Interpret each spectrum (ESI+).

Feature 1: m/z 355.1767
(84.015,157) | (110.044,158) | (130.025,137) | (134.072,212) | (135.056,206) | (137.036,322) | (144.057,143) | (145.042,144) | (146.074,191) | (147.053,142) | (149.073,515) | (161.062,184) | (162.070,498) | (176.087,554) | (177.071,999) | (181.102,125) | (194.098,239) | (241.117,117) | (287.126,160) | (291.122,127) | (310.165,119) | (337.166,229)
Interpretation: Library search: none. No confident formula. Precursor loses H2O to 337.166. It comes off at 38 s.

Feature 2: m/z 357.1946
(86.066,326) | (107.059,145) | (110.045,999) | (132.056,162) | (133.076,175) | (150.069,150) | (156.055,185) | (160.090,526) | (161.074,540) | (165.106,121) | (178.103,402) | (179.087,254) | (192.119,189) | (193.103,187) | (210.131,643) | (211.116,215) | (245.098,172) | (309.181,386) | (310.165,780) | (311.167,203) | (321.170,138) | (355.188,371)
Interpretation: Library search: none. No confident formula. Low-mass fragments fit 156.055 C9H6N3+, 133.076 C8H9N2+. It comes off at 50 s.

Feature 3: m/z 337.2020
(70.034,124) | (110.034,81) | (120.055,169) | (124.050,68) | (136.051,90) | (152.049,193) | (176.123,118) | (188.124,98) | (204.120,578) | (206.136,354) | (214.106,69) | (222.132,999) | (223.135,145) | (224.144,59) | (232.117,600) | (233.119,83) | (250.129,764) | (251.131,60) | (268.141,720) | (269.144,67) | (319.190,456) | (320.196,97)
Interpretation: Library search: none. No confident formula. Precursor loses H2O to 319.190. Low-mass fragments fit 124.050 C5H6N3O+, 120.055 C6H6N3+. It comes off at 71 s.

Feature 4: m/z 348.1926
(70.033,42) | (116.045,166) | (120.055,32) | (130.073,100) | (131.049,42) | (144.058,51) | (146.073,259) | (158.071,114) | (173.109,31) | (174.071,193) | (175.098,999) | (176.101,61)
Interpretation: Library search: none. Tentative formulas, best first: C18H26N3O4+ 0.47. Low-mass fragments fit 158.071 C9H8N3+. It comes off at 76 s.

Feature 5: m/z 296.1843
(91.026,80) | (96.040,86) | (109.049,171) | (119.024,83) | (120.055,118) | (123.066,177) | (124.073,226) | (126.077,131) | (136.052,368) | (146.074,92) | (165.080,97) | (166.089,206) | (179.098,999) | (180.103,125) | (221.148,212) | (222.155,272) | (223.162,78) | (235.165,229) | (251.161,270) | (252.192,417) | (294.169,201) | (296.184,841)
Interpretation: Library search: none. No confident formula. Low-mass fragments fit 120.055 C6H6N3+, 109.049 C3H9O4+. It comes off at 98 s.

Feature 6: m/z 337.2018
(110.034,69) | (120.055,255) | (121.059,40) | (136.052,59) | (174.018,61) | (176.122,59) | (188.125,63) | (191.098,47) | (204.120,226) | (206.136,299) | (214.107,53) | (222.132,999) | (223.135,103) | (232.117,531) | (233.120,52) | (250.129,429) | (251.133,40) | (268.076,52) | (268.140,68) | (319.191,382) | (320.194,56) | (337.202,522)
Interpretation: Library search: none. No confident formula. Precursor loses H2O to 319.191. Low-mass fragments fit 120.055 C6H6N3+, 110.034 C4H4N3O+. It comes off at 110 s.

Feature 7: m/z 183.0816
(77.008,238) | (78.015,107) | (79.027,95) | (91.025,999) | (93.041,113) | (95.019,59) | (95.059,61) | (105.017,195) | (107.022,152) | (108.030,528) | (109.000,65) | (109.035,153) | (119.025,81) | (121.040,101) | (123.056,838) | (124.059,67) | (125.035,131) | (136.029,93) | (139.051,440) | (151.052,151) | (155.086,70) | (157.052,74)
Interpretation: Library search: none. No confident formula. Low-mass fragments fit 155.086 C12H11+. It comes off at 119 s.

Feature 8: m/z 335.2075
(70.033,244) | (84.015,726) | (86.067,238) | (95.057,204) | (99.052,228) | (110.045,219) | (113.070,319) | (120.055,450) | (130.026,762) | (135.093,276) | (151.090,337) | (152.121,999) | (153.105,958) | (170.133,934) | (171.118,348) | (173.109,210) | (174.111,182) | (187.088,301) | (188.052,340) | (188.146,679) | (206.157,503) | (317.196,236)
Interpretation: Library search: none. No confident formula. Precursor loses H2O to 317.196. Low-mass fragments fit 120.055 C6H6N3+. It comes off at 126 s.

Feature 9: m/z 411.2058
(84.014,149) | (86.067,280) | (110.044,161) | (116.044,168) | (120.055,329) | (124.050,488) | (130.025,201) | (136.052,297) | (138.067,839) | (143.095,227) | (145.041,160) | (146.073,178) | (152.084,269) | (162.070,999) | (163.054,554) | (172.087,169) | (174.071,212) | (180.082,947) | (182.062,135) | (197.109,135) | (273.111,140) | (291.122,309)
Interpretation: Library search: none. No confident formula. Low-mass fragments fit 124.050 C5H6N3O+, 120.055 C6H6N3+. It comes off at 145 s.

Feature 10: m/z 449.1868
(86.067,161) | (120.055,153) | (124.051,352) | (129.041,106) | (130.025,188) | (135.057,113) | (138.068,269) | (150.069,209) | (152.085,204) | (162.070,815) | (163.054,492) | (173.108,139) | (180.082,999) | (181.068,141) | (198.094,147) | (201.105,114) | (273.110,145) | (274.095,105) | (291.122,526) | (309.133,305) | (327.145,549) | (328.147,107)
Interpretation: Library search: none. Tentative formulas, best first: C21H29N4O5S+ 0.28. Low-mass fragments fit 120.055 C6H6N3+. It comes off at 150 s.

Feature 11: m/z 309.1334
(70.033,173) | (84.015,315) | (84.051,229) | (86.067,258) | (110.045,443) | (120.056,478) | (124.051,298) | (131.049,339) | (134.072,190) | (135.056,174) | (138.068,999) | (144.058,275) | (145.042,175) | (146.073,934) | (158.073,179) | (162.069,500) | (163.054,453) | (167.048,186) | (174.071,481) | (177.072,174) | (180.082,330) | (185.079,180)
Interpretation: Ion formula probably C16H21O6+. It comes off at 159 s.

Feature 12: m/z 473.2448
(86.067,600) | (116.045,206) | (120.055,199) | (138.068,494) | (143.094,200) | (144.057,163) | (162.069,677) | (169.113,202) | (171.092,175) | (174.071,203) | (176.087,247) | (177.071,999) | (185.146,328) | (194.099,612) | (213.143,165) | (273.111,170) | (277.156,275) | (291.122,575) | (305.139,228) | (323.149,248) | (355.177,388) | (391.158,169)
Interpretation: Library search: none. No confident formula. Low-mass fragments fit 171.092 C11H11N2+, 120.055 C6H6N3+. It comes off at 165 s.

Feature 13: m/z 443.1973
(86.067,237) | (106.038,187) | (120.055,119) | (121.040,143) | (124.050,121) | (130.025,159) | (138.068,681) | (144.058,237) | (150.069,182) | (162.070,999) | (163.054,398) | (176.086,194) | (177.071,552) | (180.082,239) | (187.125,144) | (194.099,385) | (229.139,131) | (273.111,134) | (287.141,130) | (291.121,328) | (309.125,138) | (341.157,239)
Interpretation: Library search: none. No confident formula. Low-mass fragments fit 124.050 C5H6N3O+, 120.055 C6H6N3+. It comes off at 172 s.

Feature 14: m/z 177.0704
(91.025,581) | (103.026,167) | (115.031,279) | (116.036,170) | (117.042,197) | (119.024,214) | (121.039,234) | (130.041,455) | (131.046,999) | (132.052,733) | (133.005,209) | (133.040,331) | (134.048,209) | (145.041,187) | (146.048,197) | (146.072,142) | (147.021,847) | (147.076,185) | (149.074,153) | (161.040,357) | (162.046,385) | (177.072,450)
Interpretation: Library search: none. No confident formula. Precursor loses CO to 149.074. It comes off at 176 s.

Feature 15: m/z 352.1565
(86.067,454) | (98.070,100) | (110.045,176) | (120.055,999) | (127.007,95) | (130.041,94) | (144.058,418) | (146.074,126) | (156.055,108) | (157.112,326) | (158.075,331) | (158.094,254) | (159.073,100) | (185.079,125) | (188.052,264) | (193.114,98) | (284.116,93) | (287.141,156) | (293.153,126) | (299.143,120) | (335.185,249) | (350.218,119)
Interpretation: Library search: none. No confident formula. Low-mass fragments fit 156.055 C9H6N3+, 120.055 C6H6N3+. It comes off at 176 s.

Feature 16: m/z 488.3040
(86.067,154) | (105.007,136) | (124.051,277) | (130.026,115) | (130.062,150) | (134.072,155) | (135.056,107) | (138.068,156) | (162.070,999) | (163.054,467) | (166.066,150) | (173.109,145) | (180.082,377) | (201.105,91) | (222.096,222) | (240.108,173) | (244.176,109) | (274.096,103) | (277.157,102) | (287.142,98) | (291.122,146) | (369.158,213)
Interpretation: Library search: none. No confident formula. Low-mass fragments fit 124.051 C5H6N3O+. It comes off at 178 s.

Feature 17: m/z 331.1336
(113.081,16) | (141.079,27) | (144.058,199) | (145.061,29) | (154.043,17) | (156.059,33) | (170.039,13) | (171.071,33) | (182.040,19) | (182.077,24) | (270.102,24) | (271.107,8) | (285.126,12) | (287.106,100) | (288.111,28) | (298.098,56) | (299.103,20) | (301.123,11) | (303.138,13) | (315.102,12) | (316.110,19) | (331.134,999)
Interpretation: Ion formula probably C22H19O3+. Confidence 0.59. It comes off at 182 s.
Peaks: 331.134: C22H19O3+ precursor; 315.102: C21H15O3+; 303.138: C21H19O2+; 301.123: C21H17O2+; 298.098: C21H14O2+•; 287.106: C20H15O2+; 285.126: C21H17O+

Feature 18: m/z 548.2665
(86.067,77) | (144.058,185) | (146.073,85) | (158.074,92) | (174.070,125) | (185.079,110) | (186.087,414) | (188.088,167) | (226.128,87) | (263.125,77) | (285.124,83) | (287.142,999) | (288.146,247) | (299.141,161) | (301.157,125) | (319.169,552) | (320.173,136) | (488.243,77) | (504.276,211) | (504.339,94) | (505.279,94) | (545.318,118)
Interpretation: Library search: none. No confident formula. Precursor loses CO2 to 504.276. It comes off at 189 s.

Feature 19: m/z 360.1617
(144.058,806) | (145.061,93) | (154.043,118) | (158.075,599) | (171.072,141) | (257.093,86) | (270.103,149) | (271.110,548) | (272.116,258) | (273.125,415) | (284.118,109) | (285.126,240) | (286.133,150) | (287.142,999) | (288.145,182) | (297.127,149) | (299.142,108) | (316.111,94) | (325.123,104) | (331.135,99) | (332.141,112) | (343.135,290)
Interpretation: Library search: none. No confident formula. Precursor loses NH3 to 343.135, H2O + NH3 to 325.123. It comes off at 193 s.

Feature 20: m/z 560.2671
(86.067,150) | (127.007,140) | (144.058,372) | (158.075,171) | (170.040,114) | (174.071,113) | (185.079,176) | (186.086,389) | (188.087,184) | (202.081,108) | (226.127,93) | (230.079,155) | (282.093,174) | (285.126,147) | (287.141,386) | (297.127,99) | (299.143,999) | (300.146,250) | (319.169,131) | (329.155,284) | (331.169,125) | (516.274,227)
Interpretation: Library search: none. No confident formula. Precursor loses CO2 to 516.274. It comes off at 199 s.

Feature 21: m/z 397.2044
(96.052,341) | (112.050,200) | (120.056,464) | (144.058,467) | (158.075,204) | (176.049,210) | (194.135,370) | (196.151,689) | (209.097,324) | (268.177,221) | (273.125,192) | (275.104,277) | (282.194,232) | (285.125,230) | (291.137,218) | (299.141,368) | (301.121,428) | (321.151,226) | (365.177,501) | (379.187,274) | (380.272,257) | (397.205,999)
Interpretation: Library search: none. No confident formula. Precursor loses CH4O to 365.177. Low-mass fragments fit 112.050 C4H6N3O+. It comes off at 200 s.

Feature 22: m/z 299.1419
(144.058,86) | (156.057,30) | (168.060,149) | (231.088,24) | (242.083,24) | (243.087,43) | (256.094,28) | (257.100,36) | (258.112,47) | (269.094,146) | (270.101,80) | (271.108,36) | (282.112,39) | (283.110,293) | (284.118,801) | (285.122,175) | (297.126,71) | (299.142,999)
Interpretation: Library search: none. Tentative formulas, best first: C15H24O4P+ 0.50. Top candidate: [M+H]+ of C15H23O4P. Under C15H24O4P+: assigned ions: 283.110 C14H20O4P+, 271.108 C13H20O4P+, 269.094 C13H18O4P+. It comes off at 204 s.

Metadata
Study organism: Several mushrooms species
Instrument: impact HD
Run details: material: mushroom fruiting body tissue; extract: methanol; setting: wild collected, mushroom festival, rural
Title: Mount Pisgah Mushrooms 2019 Samples
